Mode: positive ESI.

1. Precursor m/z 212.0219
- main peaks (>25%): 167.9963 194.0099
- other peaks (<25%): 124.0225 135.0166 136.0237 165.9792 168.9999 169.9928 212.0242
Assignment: Formula candidates: C5H10NO6S+ (score 0.45, explains 54%); C8H7ClN3O2+ (score 0.16, explains 50%). It comes off at 4.1 min.

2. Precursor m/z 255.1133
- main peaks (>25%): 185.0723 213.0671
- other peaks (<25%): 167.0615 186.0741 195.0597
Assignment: Losses from the precursor: C3H6 to 213.0671. Formula candidates: C15H15N2O2+ (score 0.23, explains 65%); C14H20ClO2+ (score 0.19, explains 60%). It comes off at 4.1 min.

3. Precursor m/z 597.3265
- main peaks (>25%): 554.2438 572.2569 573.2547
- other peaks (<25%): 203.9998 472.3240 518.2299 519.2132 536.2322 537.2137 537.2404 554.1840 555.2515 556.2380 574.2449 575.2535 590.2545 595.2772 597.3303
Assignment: Ion formula probably C29H51NNaO8S+. What was isolated is the M+1 isotope of that ion. It comes off at 4.2 min.

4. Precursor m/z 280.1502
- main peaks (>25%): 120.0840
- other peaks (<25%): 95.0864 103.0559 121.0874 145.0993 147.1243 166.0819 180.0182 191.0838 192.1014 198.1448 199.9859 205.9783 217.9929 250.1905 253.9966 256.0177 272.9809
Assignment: Ion formula probably C15H22NO4+. This scan alone may not settle the call. Some main peaks are unassigned, so the spectrum may be mixed. It comes off at 4.4 min.

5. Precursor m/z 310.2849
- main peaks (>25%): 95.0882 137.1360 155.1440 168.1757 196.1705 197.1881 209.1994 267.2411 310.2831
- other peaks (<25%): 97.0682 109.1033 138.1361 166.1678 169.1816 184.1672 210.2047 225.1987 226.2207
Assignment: Small ions: 168.1757 C11H22N+. It comes off at 4.7 min.

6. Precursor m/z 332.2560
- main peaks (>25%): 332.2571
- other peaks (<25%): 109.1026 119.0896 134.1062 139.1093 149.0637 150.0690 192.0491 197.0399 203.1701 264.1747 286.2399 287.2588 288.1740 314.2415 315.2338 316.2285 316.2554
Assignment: Ion formula probably C21H34NO2+. It comes off at 4.9 min.

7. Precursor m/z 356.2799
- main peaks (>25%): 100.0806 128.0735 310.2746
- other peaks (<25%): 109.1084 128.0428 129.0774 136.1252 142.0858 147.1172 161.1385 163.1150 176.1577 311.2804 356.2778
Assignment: Composition C20H38NO4+; not identified further. This scan alone may not settle the call. Some main peaks are unassigned, so the spectrum may be mixed. It comes off at 5.5 min.

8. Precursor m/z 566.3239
- main peaks (>25%): 184.0755 [C12H10NO+]
- other peaks (<25%): 104.1089 121.0725 121.1004 124.9956 146.9856 [C4H4O4P+] 176.9896 185.0750 207.0616 [C9H12NaO4+] 231.1740 240.1009 293.1849 337.1528 [C16H27NaO4P+] 507.1792 507.2448 [C25H41NaO7P+] 508.2099 508.2749 550.3275
Assignment: Composition C28H50NNaO7P+; not identified further. Class: Glycerophospholipids. This scan alone may not settle the call. It comes off at 5.8 min.

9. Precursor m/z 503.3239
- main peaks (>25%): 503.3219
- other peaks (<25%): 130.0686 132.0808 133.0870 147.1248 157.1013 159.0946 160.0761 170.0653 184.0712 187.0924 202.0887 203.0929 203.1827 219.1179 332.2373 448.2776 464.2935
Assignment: C32H43N2O3+; most likely C32H42N2O3 as [M+H]+. No structure assigned. It comes off at 7.5 min.

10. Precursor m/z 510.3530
- main peaks (>25%): 468.3062 [C27H43NNaO4+] 510.3536 [precursor]
- other peaks (<25%): 95.0494 [C6H7O+] 117.0782 158.0745 184.0733 [C10H11NNaO+] 188.0706 [C11H10NO2+] 202.0828 [C10H13NNaO2+] 204.0593 205.0479 205.0691 256.2726 283.2691 361.2233 468.2347 469.2334 469.3093 470.3046
Assignment: C30H49NNaO4+; most likely C30H49NO4 as [M+Na]+. No structure assigned. Class: Carboxylic acids and derivatives. Another ion of the same compound would help confirm this. It comes off at 7.7 min.

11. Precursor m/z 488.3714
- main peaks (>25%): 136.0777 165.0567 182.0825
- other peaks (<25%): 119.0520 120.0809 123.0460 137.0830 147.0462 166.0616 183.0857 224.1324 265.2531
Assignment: Composition C30H50NO4+; not identified further. Some main peaks are unassigned, so the spectrum may be mixed. It comes off at 7.7 min.

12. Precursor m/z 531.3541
- main peaks (>25%): 489.3066 [C29H42N2NaO3+] 490.3097 531.3538 [precursor]
- other peaks (<25%): 144.0831 159.0923 [C10H11N2+] 181.0755 188.0728 205.1017 210.0565 [C13H8NO2+] 227.0809 228.0836 230.1138 [C12H17NNaO2+] 489.1892 491.3088
Assignment: C32H48N2NaO3+; most likely C32H48N2O3 as [M+Na]+. No structure assigned. Class: Carboxylic acids and derivatives. Another ion of the same compound would help confirm this. It comes off at 7.8 min.

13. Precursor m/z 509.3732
- main peaks (>25%): 159.0938 188.0719 [C11H10NO2+]
- other peaks (<25%): 130.0672 132.0843 144.0833 146.0623 160.0961 170.0620 187.0886 [C11H11N2O+] 189.0742 205.0986 [C11H13N2O2+] 230.1180 [C14H16NO2+] 231.1199 247.1409 421.3226 [C28H41N2O+]
Assignment: C32H49N2O3+; most likely C32H48N2O3 as [M+H]+. No structure assigned. Class: Carboxylic acids and derivatives. It comes off at 7.8 min.

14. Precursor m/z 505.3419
- main peaks (>25%): 188.0717 [C11H10NO2+] 505.3386 [precursor]
- other peaks (<25%): 95.0880 130.0682 132.0856 142.0673 144.0876 146.0619 159.0930 [C10H11N2+] 160.0886 170.0623 187.0615 187.0883 [C11H11N2O+] 201.1437 205.1001 230.1170 421.3262 463.2970
Assignment: C30H46N2NaO3+; most likely C30H46N2O3 as [M+Na]+. No structure assigned. Another ion of the same compound would help confirm this. It comes off at 7.8 min.

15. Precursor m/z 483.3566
- main peaks (>25%): 159.0945 160.0780 202.0870 [C12H12NO2+]
- other peaks (<25%): 132.0782 161.0823 170.0615 [C11H8NO+] 187.0855 188.0722 203.0909 219.1113 [C12H15N2O2+] 220.1170
Assignment: Tentatively the lipid FA 18:1 amide of tryptophan methyl ester (C30H46N2O3, [M+H]+). It comes off at 7.8 min.

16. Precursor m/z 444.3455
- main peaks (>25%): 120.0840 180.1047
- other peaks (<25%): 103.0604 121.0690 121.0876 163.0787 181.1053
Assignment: Composition C28H46NO3+; not identified further. This scan alone may not settle the call. Some main peaks are unassigned, so the spectrum may be mixed. It comes off at 8.0 min.

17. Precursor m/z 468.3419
- main peaks (>25%): 426.2956 [C25H41NNaO3+] 468.3419 [precursor]
- other peaks (<25%): 111.1200 120.0843 121.0627 166.0918 188.0681 [C9H11NNaO2+] 426.1837 427.2571 427.2954 428.2734 428.3041 466.2769 466.3247
Assignment: C28H47NNaO3+; most likely C28H47NO3 as [M+Na]+. No structure assigned. Class: Carboxylic acids and derivatives. Another ion of the same compound would help confirm this. It comes off at 8.2 min.

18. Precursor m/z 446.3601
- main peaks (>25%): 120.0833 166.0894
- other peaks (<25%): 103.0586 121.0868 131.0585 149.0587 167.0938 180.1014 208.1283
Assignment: Ion formula probably C26H49NNaO3+. Another ion of the same compound would help confirm this. Some main peaks are unassigned, so the spectrum may be mixed. It comes off at 8.2 min.

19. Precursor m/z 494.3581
- main peaks (>25%): 452.3106 [C22H47NO6P+] 494.3575 [precursor]
- other peaks (<25%): 188.0711 189.0695 453.3171 454.3166
Assignment: Ion formula probably C25H53NO6P+. This scan alone may not settle the call. It comes off at 8.3 min.
Candidates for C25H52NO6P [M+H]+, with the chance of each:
- CCCCCCCCCCCCCCCCC(COP(=O)([O-])OCC[N+](C)(C)C)OC(C)=O 0.09
- CCCCCCCCCCCCCCCCCC1OCC(OP(=O)([O-])OCC[N+](C)(C)C)O1 0.05
- none of these 0.86

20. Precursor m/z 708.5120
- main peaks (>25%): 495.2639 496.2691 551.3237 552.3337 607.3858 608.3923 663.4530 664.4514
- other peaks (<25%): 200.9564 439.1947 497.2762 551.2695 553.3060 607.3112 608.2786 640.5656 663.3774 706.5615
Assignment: Losses from the precursor: C2H7N to 663.4530. Formula candidates: C37H75NO9P+ (score 0.14, explains 70%). It comes off at 9.7 min.

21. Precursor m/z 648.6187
- main peaks (>25%): 264.2664 [C18H34N+]
- other peaks (<25%): 121.1020 [C9H13+] 252.2697 [C17H34N+] 253.2714 265.2692 282.2774 [C18H36NO+] 630.6279 645.5952
Assignment: Tentatively the lipid Cer 42:2;O2 (C42H81NO3, [M+H]+). It comes off at 11.4 min.

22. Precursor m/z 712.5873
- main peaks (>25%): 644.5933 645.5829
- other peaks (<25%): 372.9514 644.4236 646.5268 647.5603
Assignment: Formula candidates: C45H78NO5+ (score 0.13, explains 83%); C42H82NO5S+ (score 0.12, explains 83%). It comes off at 11.5 min.

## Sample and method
Source given for the study: animalia
Acquired on: maXis
Preparation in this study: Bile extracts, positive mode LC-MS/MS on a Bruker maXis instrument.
Method: positive mode LC-MS/MS, maXis
Material: bile
Title: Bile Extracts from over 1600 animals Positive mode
